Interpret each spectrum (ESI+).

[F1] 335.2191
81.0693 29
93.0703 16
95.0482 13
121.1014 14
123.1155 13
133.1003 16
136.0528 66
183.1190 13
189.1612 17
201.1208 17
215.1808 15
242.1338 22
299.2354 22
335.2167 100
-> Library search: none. No confident formula. Precursor loses C6H10O4 to 189.1612. By mass alone: 133.1003 C10H13+, 121.1014 C9H13+, 93.0703 C7H9+, 81.0693 C6H9+.

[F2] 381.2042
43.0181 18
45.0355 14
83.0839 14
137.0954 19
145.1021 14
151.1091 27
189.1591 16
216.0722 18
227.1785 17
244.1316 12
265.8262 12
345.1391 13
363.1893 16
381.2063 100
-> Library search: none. No confident formula. By mass alone: 43.0181 C2H3O+.

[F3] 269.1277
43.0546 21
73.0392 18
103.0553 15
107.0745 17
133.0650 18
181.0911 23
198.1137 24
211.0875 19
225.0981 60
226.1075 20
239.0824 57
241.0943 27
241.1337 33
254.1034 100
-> Ion C16H17N2O2+, likely [M+H]+ of C16H16N2O2; structure open.

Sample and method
Source: Homo sapiens
Mass spectrometer: 6545 Q-TOF LC/MS
Study: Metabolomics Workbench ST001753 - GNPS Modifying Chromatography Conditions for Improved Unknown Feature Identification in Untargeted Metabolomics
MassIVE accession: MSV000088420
